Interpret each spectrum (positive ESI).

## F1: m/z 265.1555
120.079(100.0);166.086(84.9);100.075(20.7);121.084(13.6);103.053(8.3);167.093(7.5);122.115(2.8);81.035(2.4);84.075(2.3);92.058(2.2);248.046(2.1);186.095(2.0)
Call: [M+H]+ of C14H20N2O3; a weak lead is 2-(5-aminopentanoylamino)-3-phenylpropanoic acid, NCCCCC(=O)NC(Cc1ccccc1)C(=O)O or something close to it. Eluted at 0.6 min.
Possible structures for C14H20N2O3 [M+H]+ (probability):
  2-(5-aminopentanoylamino)-3-phenylpropanoic acid, NCCCCC(=O)NC(Cc1ccccc1)C(=O)O, p=0.24
  2-(4-aminopentanoylamino)-3-phenylpropanoic acid, CC(N)CCC(=O)NC(Cc1ccccc1)C(=O)O, p=0.11
  2-[(4-amino-2-methylbutanoyl)amino]-3-phenylpropanoic acid, CC(CCN)C(=O)NC(Cc1ccccc1)C(=O)O, p=0.04
  none of these, p=0.61
Peak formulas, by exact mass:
  100.075 C5H10NO+
  103.053 C8H7+
  120.079 C8H10N+
  166.086 C9H12NO2+ (loss of C5H9NO)

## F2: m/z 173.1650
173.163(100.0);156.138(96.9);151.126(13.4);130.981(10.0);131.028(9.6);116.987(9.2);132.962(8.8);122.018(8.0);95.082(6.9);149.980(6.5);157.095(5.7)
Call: Likely formula C9H20N2O ([M+H]+, ion C9H21N2O+). Eluted at 0.7 min.
Peak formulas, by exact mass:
  156.138 C9H18NO+ (loss of NH3)
  173.163 C9H21N2O+ (precursor)

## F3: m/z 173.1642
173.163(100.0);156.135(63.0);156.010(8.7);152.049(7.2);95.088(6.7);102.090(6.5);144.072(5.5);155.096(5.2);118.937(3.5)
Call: Likely formula C9H20N2O ([M+H]+, ion C9H21N2O+). Eluted at 0.7 min.

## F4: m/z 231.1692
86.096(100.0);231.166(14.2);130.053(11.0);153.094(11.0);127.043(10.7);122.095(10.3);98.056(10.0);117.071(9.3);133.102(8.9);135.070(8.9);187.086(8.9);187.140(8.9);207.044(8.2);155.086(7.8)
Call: Likely formula C11H22N2O3 ([M+H]+, ion C11H23N2O3+). This scan alone may not settle the call. Eluted at 0.8 min.
Possible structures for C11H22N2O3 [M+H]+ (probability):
  CCCCNCC(=O)NC(C(=O)O)C(C)C, p=0.30
  Leucylvaline, CC(C)CC(N)C(=O)NC(C(=O)O)C(C)C, p=0.11
  H-Ile-Val-OH, CCC(C)C(N)C(=O)NC(C(=O)O)C(C)C, p=0.06
  Valylleucine, CC(C)CC(NC(=O)C(N)C(C)C)C(=O)O, p=0.04
  none of these, p=0.49
Peak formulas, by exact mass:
  86.096 C5H12N+
  122.095 C8H12N+
  231.166 C11H23N2O3+ (precursor)

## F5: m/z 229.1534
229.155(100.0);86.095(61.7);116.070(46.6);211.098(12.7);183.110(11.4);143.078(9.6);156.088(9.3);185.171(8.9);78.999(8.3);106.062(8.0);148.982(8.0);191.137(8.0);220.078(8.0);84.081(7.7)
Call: Likely formula C11H20N2O3 ([M+H]+, ion C11H21N2O3+). Eluted at 0.8 min.
Possible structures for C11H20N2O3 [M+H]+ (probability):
  Leucylproline, CC(C)CC(N)C(=O)N1CCCC1C(=O)O, p=0.15
  H-Ile-Pro-OH, CCC(C)C(N)C(=O)N1CCCC1C(=O)O, p=0.14
  none of these, p=0.71
Peak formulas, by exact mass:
  84.081 C5H10N+
  86.095 C5H12N+
  116.070 C5H10NO2+
  183.110 C9H15N2O2+ (loss of C2H6O)
  191.137 C8H19N2O3+ (loss of C3H2)
  229.155 C11H21N2O3+ (precursor)

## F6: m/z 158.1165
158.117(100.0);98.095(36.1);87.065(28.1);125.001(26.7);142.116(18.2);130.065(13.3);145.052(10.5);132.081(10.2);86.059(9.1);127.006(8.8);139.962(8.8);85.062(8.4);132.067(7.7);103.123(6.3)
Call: Ion formula C8H16NO2+; adduct and structure open. This scan alone may not settle the call. Eluted at 0.8 min.

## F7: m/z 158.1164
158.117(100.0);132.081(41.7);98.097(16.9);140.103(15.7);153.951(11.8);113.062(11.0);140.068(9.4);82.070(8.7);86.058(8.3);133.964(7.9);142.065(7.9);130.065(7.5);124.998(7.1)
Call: Tentative composition C8H16NO2+. This scan alone may not settle the call. Eluted at 0.8 min.

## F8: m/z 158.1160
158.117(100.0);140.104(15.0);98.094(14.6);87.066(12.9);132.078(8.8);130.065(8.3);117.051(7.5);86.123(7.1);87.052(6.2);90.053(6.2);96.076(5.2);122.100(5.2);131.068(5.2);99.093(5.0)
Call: Tentative composition C8H16NO2+. This scan alone may not settle the call. Eluted at 0.8 min.

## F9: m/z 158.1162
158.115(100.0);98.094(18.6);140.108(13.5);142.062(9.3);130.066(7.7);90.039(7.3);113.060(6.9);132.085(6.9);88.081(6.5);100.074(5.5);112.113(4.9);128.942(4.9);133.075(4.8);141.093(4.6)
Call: Ion formula C8H16NO2+; adduct and structure open. This scan alone may not settle the call. Eluted at 0.8 min.

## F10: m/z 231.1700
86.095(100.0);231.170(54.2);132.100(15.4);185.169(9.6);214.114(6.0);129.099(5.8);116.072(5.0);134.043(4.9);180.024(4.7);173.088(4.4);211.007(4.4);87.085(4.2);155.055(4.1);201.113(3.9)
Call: Likely formula C11H22N2O3 ([M+H]+, ion C11H23N2O3+). Likely class: Carboxylic acids and derivatives. This scan alone may not settle the call. Eluted at 0.9 min.
Possible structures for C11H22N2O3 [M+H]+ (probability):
  Valylleucine, CC(C)CC(NC(=O)C(N)C(C)C)C(=O)O, p=0.23
  ValylIsoleucine, CCC(C)C(NC(=O)C(N)C(C)C)C(=O)O, p=0.10
  Leucylvaline, CC(C)CC(N)C(=O)NC(C(=O)O)C(C)C, p=0.04
  none of these, p=0.63
Peak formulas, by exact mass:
  86.095 C5H12N+
  132.100 C6H14NO2+ (loss of C5H9NO)
  231.170 C11H23N2O3+ (precursor)

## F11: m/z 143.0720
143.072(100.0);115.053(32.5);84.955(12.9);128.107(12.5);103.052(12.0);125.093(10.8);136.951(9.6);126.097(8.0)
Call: By mass alone: 115.053 C9H7+. No confident formula. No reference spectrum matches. Eluted at 0.9 min.

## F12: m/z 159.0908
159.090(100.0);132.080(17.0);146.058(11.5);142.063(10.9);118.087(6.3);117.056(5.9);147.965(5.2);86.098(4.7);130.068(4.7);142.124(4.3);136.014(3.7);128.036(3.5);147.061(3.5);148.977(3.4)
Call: Likely formula C10H10N2 ([M+H]+, ion C10H11N2+). Eluted at 0.9 min.

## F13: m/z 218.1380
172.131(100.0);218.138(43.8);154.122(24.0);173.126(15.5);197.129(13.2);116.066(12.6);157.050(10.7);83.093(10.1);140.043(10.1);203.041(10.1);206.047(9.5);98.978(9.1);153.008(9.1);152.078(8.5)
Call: Ion formula C10H20NO4+; adduct and structure open. Eluted at 1.1 min.

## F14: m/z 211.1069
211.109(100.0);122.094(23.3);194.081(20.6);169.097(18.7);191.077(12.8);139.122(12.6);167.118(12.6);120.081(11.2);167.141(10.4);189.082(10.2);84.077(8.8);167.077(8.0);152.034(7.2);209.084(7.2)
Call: Mass differences fit C2H2O to 169.097. Candidate ion formulas, none certain: C10H15N2O3+, score 0.87. Top candidate: [M+H]+ of C10H14N2O3. If C10H15N2O3+: peaks explained: 194.081 C10H12NO3+, 169.097 C8H13N2O2+, 152.034 C7H6NO3+, 139.122 C8H15N2+, 122.094 C8H12N+, 120.081 C8H10N+. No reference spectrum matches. Eluted at 1.1 min.

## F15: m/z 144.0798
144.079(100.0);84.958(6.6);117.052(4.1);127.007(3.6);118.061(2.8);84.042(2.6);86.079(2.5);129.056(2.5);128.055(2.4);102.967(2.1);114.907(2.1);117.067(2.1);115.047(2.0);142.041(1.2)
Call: Ion formula C10H10N+; adduct and structure open. This scan alone may not settle the call. Eluted at 1.3 min.

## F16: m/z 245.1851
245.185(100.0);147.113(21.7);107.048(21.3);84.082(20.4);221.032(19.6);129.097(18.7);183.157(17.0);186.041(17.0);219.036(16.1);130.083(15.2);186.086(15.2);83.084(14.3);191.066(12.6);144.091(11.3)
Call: Ion formula C12H25N2O3+; adduct and structure open. This scan alone may not settle the call. Eluted at 1.5 min.

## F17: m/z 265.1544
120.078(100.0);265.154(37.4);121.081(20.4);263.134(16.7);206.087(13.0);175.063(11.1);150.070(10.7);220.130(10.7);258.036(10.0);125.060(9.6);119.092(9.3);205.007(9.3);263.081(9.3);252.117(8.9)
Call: [M+H]+ of C14H20N2O3; a weak lead is Phenylalanylvaline, CC(C)C(NC(=O)C(N)Cc1ccccc1)C(=O)O or something close to it. Eluted at 1.5 min.
Possible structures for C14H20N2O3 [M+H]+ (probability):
  Phenylalanylvaline, CC(C)C(NC(=O)C(N)Cc1ccccc1)C(=O)O, p=0.24
  none of these, p=0.76
Peak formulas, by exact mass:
  125.060 C7H9O2+
  175.063 C10H9NO2+•
  265.154 C14H21N2O3+ (precursor)

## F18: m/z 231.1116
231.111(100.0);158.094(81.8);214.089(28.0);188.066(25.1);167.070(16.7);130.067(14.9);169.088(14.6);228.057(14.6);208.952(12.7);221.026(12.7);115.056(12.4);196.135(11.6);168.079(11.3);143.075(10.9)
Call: Ion formula C13H15N2O2+; adduct and structure open. Much of the strong signal is not assigned to this ion. Eluted at 1.7 min.

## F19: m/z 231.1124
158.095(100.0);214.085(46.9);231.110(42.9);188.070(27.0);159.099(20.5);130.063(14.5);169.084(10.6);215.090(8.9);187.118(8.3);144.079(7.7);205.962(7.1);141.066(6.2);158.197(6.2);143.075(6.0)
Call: Likely Tetrahydroharman-3-carboxylic acid, CC1NC(C(=O)O)Cc2c1[nH]c1ccccc21 (C13H14N2O2, [M+H]+). This scan alone may not settle the call. Eluted at 1.7 min.
Possible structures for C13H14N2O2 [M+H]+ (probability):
  Tetrahydroharman-3-carboxylic acid, CC1NC(C(=O)O)Cc2c1[nH]c1ccccc21, p=0.77
  none of these, p=0.23
Peak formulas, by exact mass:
  141.066 C6H9N2O2+ (loss of C7H6)
  144.079 C10H10N+ (loss of C3H5NO2)
  158.095 C11H12N+ (loss of C2H3NO2)
  188.070 C11H10NO2+ (loss of C2H5N)
  214.085 C13H12NO2+ (loss of NH3)
  231.110 C13H15N2O2+ (precursor)

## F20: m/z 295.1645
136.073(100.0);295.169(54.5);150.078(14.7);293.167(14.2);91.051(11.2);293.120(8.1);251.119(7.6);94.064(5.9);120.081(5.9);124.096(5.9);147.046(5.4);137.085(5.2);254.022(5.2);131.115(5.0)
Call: By mass alone: 120.081 C8H10N+. Candidate ion formulas, none certain: C15H23N2O4+, score 0.09. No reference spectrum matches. Eluted at 1.9 min.

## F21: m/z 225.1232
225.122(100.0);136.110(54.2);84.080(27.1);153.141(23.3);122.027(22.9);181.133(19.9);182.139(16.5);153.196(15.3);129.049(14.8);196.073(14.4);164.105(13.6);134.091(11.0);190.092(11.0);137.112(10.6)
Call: Tentative composition C11H17N2O3+. Eluted at 2.1 min.

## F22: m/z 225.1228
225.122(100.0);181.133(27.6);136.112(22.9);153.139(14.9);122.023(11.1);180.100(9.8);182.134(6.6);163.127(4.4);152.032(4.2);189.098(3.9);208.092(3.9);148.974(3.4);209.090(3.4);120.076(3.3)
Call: Likely formula C11H16N2O3 ([M+H]+, ion C11H17N2O3+). Eluted at 2.2 min.
Peak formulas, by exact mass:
  122.023 C6H4NO2+
  136.112 C9H14N+ (loss of C2H3NO3)
  180.100 C10H14NO2+ (loss of CH3NO)
  181.133 C10H17N2O+ (loss of CO2)
  209.090 C10H13N2O3+ (loss of CH4)
  225.122 C11H17N2O3+ (precursor)

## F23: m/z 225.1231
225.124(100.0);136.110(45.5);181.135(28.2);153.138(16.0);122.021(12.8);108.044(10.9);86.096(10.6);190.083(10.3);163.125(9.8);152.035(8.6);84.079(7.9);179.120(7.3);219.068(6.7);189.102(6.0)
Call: Tentative composition C11H17N2O3+. Eluted at 2.2 min.

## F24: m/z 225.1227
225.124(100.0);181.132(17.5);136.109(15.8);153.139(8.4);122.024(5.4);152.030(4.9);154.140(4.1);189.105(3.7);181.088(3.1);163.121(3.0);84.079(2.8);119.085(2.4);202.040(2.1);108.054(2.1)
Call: Likely formula C11H16N2O3 ([M+H]+, ion C11H17N2O3+). Eluted at 2.2 min.

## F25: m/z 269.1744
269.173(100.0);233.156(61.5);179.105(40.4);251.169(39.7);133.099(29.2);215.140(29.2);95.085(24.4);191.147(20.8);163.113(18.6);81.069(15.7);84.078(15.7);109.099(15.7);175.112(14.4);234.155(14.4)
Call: By mass alone: 95.085 C7H11+. No confident formula. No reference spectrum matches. Eluted at 2.3 min.

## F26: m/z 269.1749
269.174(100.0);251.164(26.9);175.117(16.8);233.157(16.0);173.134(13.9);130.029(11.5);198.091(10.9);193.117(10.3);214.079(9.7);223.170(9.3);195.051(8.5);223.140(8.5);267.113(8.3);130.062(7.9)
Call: Tentative composition C15H25O4+. Eluted at 2.4 min.

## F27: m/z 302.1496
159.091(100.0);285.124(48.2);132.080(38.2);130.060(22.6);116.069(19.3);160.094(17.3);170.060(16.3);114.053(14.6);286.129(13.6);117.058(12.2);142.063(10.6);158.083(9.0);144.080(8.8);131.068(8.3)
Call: [M+H]+ of C16H19N3O3; probably trp-pro, NC(Cc1c[nH]c2ccccc12)C(=O)N1CCCC1C(=O)O or a near isomer. Eluted at 2.4 min.
Possible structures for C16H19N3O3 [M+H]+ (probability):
  trp-pro, NC(Cc1c[nH]c2ccccc12)C(=O)N1CCCC1C(=O)O, p=0.88
  none of these, p=0.12
Peak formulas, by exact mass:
  116.069 C5H10NO2+
  117.058 C8H7N+•
  130.060 C4H8N3O2+
  132.080 C9H10N+
  142.063 C10H8N+
  144.080 C10H10N+
  159.091 C10H11N2+
  170.060 C11H8NO+

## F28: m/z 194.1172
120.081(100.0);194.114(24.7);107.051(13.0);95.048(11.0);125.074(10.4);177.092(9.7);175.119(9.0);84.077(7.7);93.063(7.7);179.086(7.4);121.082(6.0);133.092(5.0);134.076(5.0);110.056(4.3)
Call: Tentatively Ethyl L-phenylalanate, CCOC(=O)C(N)Cc1ccccc1 (C11H15NO2, [M+H]+). This scan alone may not settle the call. Eluted at 2.4 min.
Possible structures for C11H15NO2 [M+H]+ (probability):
  Ethyl L-phenylalanate, CCOC(=O)C(N)Cc1ccccc1, p=0.58
  none of these, p=0.42
Peak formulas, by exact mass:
  95.048 C6H7O+ (loss of C5H9NO)
  120.081 C8H10N+ (loss of C3H6O2)

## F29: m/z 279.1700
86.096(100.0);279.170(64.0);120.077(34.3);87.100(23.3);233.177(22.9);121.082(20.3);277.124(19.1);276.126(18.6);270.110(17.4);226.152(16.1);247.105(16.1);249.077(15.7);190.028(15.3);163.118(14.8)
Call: Likely formula C15H22N2O3 ([M+H]+, ion C15H23N2O3+). Eluted at 2.4 min.

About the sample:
Organism: Homo sapiens
Mass spectrometer: maXis
Clinical group: healthy
Extract: methanol-water (1:1)
Material: feces
Method: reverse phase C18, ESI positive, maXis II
Project: twin study
